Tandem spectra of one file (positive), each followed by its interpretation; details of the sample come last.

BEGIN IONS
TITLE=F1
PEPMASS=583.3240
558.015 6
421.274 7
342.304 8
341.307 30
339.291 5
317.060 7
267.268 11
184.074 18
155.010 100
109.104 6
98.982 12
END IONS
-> Likely the lipid LPI 18:0 (C27H53O12P, [M+H-H2O]+). tR 446 s.
Annotated peaks: 155.010 C3H8O5P+; 267.268 C18H35O+; 339.291 C21H39O3+; 341.307 C21H41O3+

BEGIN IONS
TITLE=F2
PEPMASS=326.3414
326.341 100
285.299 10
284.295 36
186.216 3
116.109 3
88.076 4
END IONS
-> [M+H]+ of C21H43NO; a weak lead is N-propyloctadecanamide, CCCCCCCCCCCCCCCCCC(=O)NCCC or something close to it. tR 582 s.
Ranked candidates for C21H43NO [M+H]+: 40% N-propyloctadecanamide, CCCCCCCCCCCCCCCCCC(=O)NCCC; 60% not listed
Annotated peaks: 88.076 C4H10NO+; 284.295 C18H38NO+ loss of C3H6; 326.341 precursor

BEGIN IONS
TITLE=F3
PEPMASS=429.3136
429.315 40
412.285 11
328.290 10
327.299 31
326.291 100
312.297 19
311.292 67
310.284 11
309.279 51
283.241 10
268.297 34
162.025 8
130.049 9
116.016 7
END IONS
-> Tentative composition C23H45N2O3S+. This scan alone may not settle the call. tR 545 s.

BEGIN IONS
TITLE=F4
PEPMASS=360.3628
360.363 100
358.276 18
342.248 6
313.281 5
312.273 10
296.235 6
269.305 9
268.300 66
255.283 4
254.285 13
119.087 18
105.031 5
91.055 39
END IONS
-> Tentative formulas, best first: C25H46N+ 0.67. Assuming C25H46N+: assigned ions: 268.300 C18H38N+, 254.285 C17H36N+, 91.055 C7H7+. tR 501 s.

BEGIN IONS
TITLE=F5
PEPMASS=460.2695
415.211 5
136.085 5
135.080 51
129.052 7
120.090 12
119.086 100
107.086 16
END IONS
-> Small ions: 119.086 C9H11+, 107.086 C8H11+. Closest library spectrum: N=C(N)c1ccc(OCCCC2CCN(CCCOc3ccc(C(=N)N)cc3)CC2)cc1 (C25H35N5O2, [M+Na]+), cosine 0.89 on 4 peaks; too weak to name it. tR 379 s.

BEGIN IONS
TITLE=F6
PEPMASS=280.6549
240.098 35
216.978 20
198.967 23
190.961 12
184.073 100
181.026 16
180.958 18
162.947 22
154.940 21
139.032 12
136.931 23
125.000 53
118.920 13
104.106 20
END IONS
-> Likely inorganic or metal-containing ion. This scan alone may not settle the call. tR 424 s.

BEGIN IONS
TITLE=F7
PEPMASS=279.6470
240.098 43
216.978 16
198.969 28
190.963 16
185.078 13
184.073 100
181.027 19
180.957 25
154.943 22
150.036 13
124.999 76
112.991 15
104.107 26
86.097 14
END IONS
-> Unassigned. tR 405 s.

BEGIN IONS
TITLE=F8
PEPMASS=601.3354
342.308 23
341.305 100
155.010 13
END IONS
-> Likely the lipid LPI 18:0 (C27H53O12P, [M+H]+). tR 446 s.
Annotated peaks: 155.010 C3H8O5P+; 341.305 C21H41O3+

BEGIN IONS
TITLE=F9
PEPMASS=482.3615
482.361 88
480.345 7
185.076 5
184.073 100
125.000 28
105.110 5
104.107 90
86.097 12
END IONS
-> Likely the lipid LPC O-16:0 (C24H52NO6P, [M+H]+). tR 431 s.
Annotated peaks: 86.097 C5H12N+; 104.107 C5H14NO+; 125.000 C2H6O4P+; 482.361 precursor

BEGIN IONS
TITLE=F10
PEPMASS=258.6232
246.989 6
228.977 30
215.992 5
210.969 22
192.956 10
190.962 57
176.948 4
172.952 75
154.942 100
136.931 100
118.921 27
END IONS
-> Likely inorganic or metal-containing ion. tR 401 s.

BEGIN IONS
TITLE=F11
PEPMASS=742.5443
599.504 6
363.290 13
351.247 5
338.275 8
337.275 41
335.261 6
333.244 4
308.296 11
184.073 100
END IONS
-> C41H77NO8P+; most likely C41H76NO8P as [M+H]+. No structure assigned. tR 600 s.
Annotated peaks: 308.296 C20H38NO+; 333.244 C21H33O3+; 337.275 C21H37O3+; 363.290 C23H39O3+; 599.504 C39H67O4+

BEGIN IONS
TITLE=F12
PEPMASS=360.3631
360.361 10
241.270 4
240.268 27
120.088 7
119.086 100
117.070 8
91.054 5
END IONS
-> [M]+ of C25H46N; a weak lead is (4-ethylphenyl)methyl-dimethyl-tetradecylazanium, CCCCCCCCCCCCCC[N+](C)(C)Cc1ccc(CC)cc1 or something close to it. Class: Benzene and substituted derivatives. tR 478 s.
Ranked candidates for C25H46N [M]+: 61% (4-ethylphenyl)methyl-dimethyl-tetradecylazanium, CCCCCCCCCCCCCC[N+](C)(C)Cc1ccc(CC)cc1; 39% not listed
Annotated peaks: 91.054 C7H7+; 117.070 C9H9+; 119.086 C9H11+; 240.268 C16H34N+; 360.361 precursor

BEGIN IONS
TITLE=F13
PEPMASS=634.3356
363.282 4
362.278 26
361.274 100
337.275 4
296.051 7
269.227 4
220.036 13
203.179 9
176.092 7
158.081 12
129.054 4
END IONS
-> Tentative composition C30H53NO11P+. tR 398 s.
Annotated peaks: 129.054 C6H9O3+; 158.081 C7H12NO3+; 176.092 C7H14NO4+; 203.179 C15H23+; 220.036 C7H11NO5P+; 269.227 C20H29+; 296.051 C9H15NO8P+; 337.275 C21H37O3+; 361.274 C23H37O3+

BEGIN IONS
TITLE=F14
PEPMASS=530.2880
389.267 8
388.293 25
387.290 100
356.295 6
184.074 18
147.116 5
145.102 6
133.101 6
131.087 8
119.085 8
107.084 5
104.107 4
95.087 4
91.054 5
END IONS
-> Tentative composition C26H45NO8P+. Class: Glycerophospholipids. tR 421 s.
Annotated peaks: 91.054 C7H7+; 104.107 C5H14NO+; 119.085 C9H11+; 133.101 C10H13+; 145.102 C11H13+; 147.116 C11H15+; 356.295 C24H38NO+; 387.290 C25H39O3+; 389.267 C24H37O4+

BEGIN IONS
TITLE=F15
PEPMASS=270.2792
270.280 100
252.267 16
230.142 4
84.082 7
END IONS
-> Ion formula C17H36NO+; adduct and structure open. tR 568 s.

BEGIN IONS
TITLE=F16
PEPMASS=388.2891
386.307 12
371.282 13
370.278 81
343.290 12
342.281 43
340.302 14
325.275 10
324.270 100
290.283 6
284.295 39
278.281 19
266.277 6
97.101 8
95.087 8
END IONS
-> C21H42NO3S+; most likely C21H41NO3S as [M+H]+. No structure assigned. tR 500 s.
Annotated peaks: 97.101 C7H13+; 284.295 C18H38NO+; 290.283 C20H36N+ loss of CH6O3S; 324.270 C20H38NS+ loss of CH2O2 + H2O; 370.278 C21H40NO2S+ loss of H2O

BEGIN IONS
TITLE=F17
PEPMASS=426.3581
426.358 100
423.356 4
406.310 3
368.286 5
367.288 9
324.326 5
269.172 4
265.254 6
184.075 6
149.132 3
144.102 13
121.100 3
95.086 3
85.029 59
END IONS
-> Ion formula C25H48NO4+; adduct and structure open. This scan alone may not settle the call. tR 455 s.
Annotated peaks: 85.029 C4H5O2+; 95.086 C7H11+; 144.102 C7H14NO2+; 149.132 C11H17+; 324.326 C21H42NO+; 426.358 precursor

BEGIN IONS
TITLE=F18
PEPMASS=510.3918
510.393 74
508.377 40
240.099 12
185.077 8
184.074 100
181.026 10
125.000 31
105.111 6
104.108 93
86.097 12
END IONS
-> C26H57NO6P+; most likely C26H56NO6P as [M+H]+. No structure assigned. Class: Glycerophospholipids. tR 471 s.
Annotated peaks: 86.097 C5H12N+; 104.108 C5H14NO+; 125.000 C2H6O4P+; 181.026 C5H10O5P+; 240.099 C8H19NO5P+; 510.393 precursor

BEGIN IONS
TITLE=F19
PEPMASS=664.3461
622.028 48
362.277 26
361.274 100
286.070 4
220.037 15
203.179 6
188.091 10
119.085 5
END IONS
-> C31H55NO12P+; most likely C31H54NO12P as [M+H]+. No structure assigned. tR 395 s.
Ranked candidates for C31H54NO12P [M+H]+: 15% CCCCCC=CCC=CCC=CCC=CCCCC(=O)OC(CO)COP(=O)(O)OCCNCC1(O)OCC(O)C(O)C1O (in silico); 6% CCCCCC=CCC=CCC=CCC=CCCCC(=O)OCC(O)COP(=O)(O)OCCNCC1(O)OCC(O)C(O)C1O (in silico); 79% not listed
Annotated peaks: 119.085 C9H11+; 188.091 C8H14NO4+; 203.179 C15H23+; 220.037 C7H11NO5P+; 361.274 C23H37O3+

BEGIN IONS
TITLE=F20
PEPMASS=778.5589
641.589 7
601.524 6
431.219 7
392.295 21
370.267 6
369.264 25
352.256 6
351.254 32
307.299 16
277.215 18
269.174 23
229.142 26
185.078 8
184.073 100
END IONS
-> Likely the lipid PE O-36:2;O3 (C41H80NO10P, [M+H]+). tR 528 s.
Annotated peaks: 269.174 C15H25O4+; 277.215 C18H29O2+; 307.299 C21H39O+; 351.254 C21H35O4+; 369.264 C21H37O5+; 392.295 C27H38NO+

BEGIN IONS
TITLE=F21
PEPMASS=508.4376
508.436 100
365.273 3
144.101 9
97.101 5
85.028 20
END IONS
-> Tentative composition C31H58NO4+. tR 539 s.
Annotated peaks: 85.028 C4H5O2+; 97.101 C7H13+; 144.101 C7H14NO2+; 508.436 precursor

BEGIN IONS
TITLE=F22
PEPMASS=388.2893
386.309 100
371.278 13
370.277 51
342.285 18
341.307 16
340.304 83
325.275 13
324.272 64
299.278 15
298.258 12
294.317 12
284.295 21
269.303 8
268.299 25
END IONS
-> Tentative composition C21H42NO3S+. This scan alone may not settle the call. tR 496 s.

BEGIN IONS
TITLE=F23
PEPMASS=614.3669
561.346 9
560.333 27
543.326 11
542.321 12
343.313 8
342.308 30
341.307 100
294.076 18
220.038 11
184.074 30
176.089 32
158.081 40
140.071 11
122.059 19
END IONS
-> Precursor loses 3 H2O to 560.333. Small ions: 140.071 C7H10NO2+. tR 452 s.

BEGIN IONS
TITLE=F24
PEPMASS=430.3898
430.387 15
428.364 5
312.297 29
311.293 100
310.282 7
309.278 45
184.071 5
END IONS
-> Tentative formulas, best first: C25H52NO4+ 0.21. tR 572 s.

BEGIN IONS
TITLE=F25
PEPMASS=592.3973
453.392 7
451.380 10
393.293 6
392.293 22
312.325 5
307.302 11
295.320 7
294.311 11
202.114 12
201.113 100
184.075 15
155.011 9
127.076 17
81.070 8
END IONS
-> Precursor loses C2H8NO4P to 451.380. Small ions: 81.070 C6H9+. tR 506 s.

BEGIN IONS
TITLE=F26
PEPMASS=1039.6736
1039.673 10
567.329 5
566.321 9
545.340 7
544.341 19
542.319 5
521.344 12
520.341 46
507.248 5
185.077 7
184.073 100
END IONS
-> Tentative composition C52H101N2O14P2+. tR 405 s.

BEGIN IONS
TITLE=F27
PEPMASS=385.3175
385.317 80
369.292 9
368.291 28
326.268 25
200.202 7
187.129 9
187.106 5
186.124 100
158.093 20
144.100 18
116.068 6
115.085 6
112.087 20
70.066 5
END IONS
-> Likely Ethyl lauroyl arginate, CCCCCCCCCCCC(=O)NC(CCCN=C(N)N)C(=O)OCC or a close isomer (C20H40N4O3, [M+H]+). tR 372 s.
Ranked candidates for C20H40N4O3 [M+H]+: 79% Ethyl lauroyl arginate, CCCCCCCCCCCC(=O)NC(CCCN=C(N)N)C(=O)OCC; 21% not listed
Annotated peaks: 112.087 C5H10N3+; 158.093 C6H12N3O2+; 186.124 C8H16N3O2+; 200.202 C12H26NO+; 368.291 C20H38N3O3+ loss of NH3; 385.317 precursor

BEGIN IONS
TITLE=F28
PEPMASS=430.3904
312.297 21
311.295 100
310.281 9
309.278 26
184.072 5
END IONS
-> Tentative formulas, best first: C25H52NO4+ 0.41. tR 601 s.

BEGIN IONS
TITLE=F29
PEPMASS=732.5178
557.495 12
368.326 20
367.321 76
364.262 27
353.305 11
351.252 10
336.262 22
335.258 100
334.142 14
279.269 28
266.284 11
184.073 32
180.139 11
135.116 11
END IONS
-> Likely the lipid PS O-33:2 (C39H74NO9P, [M+H]+). tR 579 s.
Annotated peaks: 135.116 C10H15+; 180.139 C11H18NO+; 266.284 C18H36N+; 279.269 C19H35O+; 335.258 C21H35O3+; 351.252 C21H35O4+; 353.305 C22H41O3+; 367.321 C23H43O3+; 557.495 C37H65O3+

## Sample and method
Source given for the study: food metagenome
Acquired on: maXis
Study design: A large collection of diverse food and beverage samples analysed by untargeted LC-MS/MS under the Global FoodOmics protocol. The data are used to build a food chemical inventory and molecular family trees (Qemistree). There is no experimental intervention.
Material: ground bison
Study: GFOP - subsets - Qemistree
